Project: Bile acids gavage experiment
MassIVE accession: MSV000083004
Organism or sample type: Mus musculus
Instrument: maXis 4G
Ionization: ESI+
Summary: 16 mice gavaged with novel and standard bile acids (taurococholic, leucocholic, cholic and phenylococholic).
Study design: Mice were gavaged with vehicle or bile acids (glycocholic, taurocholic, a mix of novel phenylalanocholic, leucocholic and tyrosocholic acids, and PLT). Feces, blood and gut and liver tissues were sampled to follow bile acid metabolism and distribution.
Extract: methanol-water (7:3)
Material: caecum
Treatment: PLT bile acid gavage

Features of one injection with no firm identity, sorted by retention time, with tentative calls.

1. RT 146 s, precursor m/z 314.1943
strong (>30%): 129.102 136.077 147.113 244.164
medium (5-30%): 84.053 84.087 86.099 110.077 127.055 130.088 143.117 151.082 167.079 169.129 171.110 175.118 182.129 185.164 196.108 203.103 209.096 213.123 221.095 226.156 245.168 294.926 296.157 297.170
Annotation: Low-mass fragments fit 147.113 C6H15N2O2+, 127.055 C10H7+. No confident formula. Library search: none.

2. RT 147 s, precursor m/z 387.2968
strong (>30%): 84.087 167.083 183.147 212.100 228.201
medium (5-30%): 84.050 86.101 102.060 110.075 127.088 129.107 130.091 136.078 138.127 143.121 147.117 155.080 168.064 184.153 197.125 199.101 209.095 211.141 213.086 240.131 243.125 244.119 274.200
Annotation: Low-mass fragments fit 147.117 C11H15+. No confident formula. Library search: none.

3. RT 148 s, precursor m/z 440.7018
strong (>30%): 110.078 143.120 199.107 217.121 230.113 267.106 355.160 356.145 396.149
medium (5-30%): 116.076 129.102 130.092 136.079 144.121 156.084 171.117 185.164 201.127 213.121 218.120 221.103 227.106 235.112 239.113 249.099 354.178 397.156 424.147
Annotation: Low-mass fragments fit 171.117 C13H15+. No confident formula. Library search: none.

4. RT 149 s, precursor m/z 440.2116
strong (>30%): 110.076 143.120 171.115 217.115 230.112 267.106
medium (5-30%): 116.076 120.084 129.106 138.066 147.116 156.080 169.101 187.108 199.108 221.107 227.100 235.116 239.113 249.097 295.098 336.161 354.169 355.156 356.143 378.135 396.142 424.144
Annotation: Low-mass fragments fit 169.101 C13H13+, 138.066 C6H8N3O+. No confident formula. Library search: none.

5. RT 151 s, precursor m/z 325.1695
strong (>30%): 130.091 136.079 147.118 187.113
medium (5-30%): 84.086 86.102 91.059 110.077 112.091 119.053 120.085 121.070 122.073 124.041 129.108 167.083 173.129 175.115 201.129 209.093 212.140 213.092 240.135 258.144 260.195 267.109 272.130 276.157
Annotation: Low-mass fragments fit 173.129 C8H17N2O2+. No confident formula. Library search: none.

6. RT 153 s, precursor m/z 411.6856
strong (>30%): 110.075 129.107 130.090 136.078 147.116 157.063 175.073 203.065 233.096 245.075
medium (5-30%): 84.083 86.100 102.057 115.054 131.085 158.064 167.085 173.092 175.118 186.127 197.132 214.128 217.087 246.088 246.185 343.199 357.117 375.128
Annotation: Low-mass fragments fit 173.092 C7H13N2O3+, 115.054 C9H7+. No confident formula. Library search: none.

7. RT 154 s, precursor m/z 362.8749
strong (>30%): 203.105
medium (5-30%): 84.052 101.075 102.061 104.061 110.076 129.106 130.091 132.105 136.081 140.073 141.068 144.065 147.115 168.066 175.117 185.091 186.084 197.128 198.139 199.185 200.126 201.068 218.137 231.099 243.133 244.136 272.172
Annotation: Low-mass fragments fit 144.065 C6H10NO3+. No confident formula. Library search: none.

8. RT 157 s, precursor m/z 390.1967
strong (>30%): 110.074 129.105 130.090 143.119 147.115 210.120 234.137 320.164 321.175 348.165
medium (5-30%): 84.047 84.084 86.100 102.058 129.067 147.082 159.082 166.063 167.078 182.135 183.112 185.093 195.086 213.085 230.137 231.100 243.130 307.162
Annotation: No confident formula. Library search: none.

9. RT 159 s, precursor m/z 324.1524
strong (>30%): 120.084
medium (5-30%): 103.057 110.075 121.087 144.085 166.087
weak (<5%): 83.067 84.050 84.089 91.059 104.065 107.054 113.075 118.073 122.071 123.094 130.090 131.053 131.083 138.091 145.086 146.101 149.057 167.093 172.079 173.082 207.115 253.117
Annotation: Ion formula C15H22N3O5+; adduct and structure open. This scan alone may not settle the call. Some main peaks are unassigned, so the spectrum may be mixed.

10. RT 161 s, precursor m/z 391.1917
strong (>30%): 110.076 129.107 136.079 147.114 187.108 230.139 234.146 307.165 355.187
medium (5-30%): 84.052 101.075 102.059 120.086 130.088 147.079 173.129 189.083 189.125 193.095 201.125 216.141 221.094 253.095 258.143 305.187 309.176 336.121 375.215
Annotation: Low-mass fragments fit 173.129 C8H17N2O2+. No confident formula. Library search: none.

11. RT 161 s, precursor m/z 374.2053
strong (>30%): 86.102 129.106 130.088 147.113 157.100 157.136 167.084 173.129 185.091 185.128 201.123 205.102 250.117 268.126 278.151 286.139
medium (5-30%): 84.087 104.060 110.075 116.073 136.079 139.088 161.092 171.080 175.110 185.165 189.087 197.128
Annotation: Low-mass fragments fit 173.129 C8H17N2O2+, 161.092 C6H13N2O3+, 147.113 C6H15N2O2+. No confident formula. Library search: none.

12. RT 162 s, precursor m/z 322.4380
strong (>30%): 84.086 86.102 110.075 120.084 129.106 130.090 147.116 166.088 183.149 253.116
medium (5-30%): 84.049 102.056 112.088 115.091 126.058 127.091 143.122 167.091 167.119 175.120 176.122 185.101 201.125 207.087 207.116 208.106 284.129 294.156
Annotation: Low-mass fragments fit 102.056 C4H8NO2+. No confident formula. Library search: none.

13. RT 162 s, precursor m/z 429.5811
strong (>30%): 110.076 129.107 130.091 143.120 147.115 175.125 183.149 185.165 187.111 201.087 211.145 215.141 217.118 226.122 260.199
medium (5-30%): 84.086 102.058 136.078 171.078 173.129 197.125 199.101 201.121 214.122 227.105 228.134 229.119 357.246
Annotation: No confident formula. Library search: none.

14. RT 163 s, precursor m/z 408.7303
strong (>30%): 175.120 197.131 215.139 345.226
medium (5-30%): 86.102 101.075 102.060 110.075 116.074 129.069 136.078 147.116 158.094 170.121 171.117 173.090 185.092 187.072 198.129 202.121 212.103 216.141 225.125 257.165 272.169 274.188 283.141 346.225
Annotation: Low-mass fragments fit 171.117 C13H15+. No confident formula. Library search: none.

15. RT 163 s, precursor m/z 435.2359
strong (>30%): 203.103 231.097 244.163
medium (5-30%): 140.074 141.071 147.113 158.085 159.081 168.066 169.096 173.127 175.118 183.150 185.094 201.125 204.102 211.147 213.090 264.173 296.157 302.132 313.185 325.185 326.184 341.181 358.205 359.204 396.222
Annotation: Low-mass fragments fit 168.066 C8H10NO3+, 147.113 C6H15N2O2+, 141.071 C11H9+. No confident formula. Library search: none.

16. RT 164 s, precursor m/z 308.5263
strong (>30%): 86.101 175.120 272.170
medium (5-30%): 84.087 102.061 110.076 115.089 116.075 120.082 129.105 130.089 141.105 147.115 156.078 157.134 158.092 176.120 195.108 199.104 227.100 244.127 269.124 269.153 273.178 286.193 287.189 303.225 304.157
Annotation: No confident formula. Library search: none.

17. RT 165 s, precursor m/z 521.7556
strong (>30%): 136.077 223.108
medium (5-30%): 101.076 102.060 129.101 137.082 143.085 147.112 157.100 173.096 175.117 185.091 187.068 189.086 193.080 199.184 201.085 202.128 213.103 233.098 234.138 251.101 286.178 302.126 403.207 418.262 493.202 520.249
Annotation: Low-mass fragments fit 143.085 C11H11+, 136.077 C8H10NO+. Commonly read as 136.077 (tyrosine immonium), though other structures fit. No confident formula. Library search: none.

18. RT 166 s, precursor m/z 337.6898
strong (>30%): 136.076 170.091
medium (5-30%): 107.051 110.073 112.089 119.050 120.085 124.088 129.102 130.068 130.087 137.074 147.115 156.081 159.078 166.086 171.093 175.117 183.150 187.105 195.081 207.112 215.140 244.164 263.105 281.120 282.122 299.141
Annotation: Low-mass fragments fit 130.087 C6H12NO2+. No confident formula. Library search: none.

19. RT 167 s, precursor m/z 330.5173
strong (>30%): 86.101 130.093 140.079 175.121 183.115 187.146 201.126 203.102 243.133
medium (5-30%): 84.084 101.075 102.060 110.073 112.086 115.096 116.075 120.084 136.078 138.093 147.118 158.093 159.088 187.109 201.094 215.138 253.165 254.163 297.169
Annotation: No confident formula. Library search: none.
